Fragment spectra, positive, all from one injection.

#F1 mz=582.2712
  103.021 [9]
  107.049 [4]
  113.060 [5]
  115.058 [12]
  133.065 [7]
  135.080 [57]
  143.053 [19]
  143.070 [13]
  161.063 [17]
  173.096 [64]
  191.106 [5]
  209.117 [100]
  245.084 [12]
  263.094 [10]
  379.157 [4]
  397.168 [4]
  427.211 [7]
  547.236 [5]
Ranked ion formulas (unconfirmed): C29H44NO9S+ (100% of fragment height). Observed at 4.0 min.

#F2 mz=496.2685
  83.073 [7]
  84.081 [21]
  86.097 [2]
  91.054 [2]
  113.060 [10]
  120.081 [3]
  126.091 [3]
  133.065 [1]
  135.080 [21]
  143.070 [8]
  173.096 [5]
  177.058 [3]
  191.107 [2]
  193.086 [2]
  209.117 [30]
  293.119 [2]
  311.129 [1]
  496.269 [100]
Fragments: 209.117 C12H17O3+, 135.080 C9H11O+. Best ion formula, uncertain: C29H38NO6+. Observed at 3.7 min.

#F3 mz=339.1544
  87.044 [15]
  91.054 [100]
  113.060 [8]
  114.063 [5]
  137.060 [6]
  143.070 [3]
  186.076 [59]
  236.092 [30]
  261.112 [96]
Ranked ion formulas (unconfirmed): C16H23N2O6+ (86% of fragment height). If right, neutral C16H22N2O6, [M+H]+. Assuming C16H23N2O6+: fragment formulas: 261.112 C15H17O4+, 186.076 C8H12NO4+, 91.054 C7H7+. Observed at 3.8 min.

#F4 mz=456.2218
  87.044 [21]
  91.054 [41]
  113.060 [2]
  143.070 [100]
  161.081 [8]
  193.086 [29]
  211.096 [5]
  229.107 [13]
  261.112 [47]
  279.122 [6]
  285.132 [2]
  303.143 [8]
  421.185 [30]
Mass differences fit H2O + NH3 to 421.185. Ranked ion formulas (unconfirmed): C22H34NO9+ (100% of fragment height). If right, neutral C22H30O9, [M+NH4]+. Assuming C22H34NO9+: fragments: 261.112 C15H17O4+, 143.070 C7H11O3+, 91.054 C7H7+. Observed at 3.9 min.

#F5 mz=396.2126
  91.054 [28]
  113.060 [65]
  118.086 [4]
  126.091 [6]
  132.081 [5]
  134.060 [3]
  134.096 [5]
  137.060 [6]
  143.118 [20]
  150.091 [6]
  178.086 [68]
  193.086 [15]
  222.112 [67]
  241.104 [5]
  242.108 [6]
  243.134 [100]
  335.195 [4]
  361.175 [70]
Mass differences fit H2O + NH3 to 361.175. Best ion formula, uncertain: C19H30N3O6+. Observed at 3.8 min.

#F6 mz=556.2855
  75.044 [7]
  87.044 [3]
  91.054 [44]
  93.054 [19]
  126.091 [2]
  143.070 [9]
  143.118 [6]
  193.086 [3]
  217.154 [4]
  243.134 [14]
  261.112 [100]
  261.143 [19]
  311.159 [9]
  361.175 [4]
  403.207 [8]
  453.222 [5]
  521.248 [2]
Fragments with one fitting formula: 93.054 C3H9O3+, 91.054 C7H7+, 75.044 C3H7O2+. Often a marker: 91.054 (benzyl or tropylium); isomers are possible. Observed at 3.9 min.

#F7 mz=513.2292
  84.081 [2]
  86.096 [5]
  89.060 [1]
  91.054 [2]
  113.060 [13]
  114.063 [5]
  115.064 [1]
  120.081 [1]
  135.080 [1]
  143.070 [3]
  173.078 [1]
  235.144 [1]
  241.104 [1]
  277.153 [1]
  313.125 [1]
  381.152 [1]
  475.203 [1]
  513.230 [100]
Fragments with one fitting formula: 91.054 C7H7+, 86.096 C5H12N+, 84.081 C5H10N+. Often a marker: 91.054 (benzyl or tropylium), 86.096 (leucine or isoleucine immonium); isomers are possible. Observed at 3.7 min.

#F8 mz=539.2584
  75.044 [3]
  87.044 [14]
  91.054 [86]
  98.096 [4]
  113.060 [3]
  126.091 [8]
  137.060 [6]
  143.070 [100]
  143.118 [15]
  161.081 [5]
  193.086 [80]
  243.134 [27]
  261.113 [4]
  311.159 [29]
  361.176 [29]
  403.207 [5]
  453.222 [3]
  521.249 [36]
Mass differences fit H2O to 521.249. Fragments with one fitting formula: 91.054 C7H7+, 87.044 C4H7O2+. Often a marker: 91.054 (benzyl or tropylium); isomers are possible. Ranked ion formulas (unconfirmed): C26H39N2O10+ (100% of fragment height). Observed at 3.8 min.

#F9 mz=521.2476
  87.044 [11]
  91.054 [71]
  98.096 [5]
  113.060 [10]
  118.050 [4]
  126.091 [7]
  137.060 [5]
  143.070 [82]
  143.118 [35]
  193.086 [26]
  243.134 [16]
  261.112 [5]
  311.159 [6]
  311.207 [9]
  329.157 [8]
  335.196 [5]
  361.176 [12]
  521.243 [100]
Fragments with one fitting formula: 98.096 C6H12N+, 91.054 C7H7+, 87.044 C4H7O2+. Often a marker: 91.054 (benzyl or tropylium); isomers are possible. Observed at 3.8 min.

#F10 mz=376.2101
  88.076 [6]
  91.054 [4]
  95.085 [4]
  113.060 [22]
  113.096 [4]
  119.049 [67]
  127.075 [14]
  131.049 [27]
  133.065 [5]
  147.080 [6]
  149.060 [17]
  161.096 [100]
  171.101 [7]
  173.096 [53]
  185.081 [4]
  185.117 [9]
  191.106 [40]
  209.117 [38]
Fragment formulas: 173.096 C12H13O+, 161.096 C11H13O+, 119.049 C8H7O+. Tentatively Bisphenol A (2,3-dihydroxypropyl) glycidyl ether, CC(C)(c1ccc(OCC(O)CO)cc1)c1ccc(OCC2CO2)cc1 (C21H26O5, [M+NH4]+). Likely class: Benzene and substituted derivatives. Observed at 4.0 min.
Candidates for C21H26O5 [M+NH4]+, with the chance of each: Bisphenol A (2,3-dihydroxypropyl) glycidyl ether, CC(C)(c1ccc(OCC(O)CO)cc1)c1ccc(OCC2CO2)cc1: 65% | not listed: 35%

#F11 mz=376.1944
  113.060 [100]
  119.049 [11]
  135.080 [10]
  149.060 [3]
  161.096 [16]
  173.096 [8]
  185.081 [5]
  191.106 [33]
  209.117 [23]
Ranked ion formulas (unconfirmed): C17H30NO8+ (97% of fragment height). Observed at 3.7 min.

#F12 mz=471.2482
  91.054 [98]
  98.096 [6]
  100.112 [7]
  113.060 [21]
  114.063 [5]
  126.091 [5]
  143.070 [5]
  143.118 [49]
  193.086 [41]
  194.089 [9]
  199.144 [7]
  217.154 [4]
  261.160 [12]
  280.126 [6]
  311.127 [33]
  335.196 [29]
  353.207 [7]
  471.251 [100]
Fragments with one fitting formula: 100.112 C6H14N+, 98.096 C6H12N+, 91.054 C7H7+. Often a marker: 91.054 (benzyl or tropylium); isomers are possible. Ranked ion formulas (unconfirmed): C26H35N2O6+ (93% of fragment height). Observed at 3.7 min.

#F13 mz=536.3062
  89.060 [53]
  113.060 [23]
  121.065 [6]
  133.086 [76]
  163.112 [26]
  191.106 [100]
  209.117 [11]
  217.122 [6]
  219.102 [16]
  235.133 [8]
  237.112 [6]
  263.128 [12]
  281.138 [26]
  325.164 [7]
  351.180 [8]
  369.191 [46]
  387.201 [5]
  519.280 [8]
Fragments with one fitting formula: 89.060 C4H9O2+. Often a marker: 89.060 (polyethylene glycol unit); isomers are possible. Observed at 3.7 min.

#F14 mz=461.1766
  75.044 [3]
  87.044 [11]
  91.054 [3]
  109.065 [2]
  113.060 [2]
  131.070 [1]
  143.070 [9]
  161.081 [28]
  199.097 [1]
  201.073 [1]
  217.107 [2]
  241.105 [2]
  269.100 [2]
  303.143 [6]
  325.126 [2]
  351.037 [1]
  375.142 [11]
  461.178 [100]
Fragments with one fitting formula: 91.054 C7H7+, 87.044 C4H7O2+, 75.044 C3H7O2+. Ranked ion formulas (unconfirmed): C19H29N2O11+ (90% of fragment height). Observed at 3.9 min.

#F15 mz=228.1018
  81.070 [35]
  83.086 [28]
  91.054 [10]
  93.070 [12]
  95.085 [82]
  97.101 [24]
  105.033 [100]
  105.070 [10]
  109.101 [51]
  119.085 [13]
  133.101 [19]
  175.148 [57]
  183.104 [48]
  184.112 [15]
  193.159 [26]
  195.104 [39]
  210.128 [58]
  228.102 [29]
Mass differences fit CO2 to 184.112. Assigned ions: 184.112 C13H14N+, 105.033 C7H5O+, 81.070 C6H9+. C14H14NO2+; most likely C14H13NO2 as [M+H]+. No structure assigned. Observed at 3.7 min.

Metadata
Organism or sample type: Homo sapiens
MS platform: Q Exactive
This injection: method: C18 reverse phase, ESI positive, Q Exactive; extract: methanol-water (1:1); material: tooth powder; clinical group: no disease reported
Dataset: phase2 1000 teeth
Accession: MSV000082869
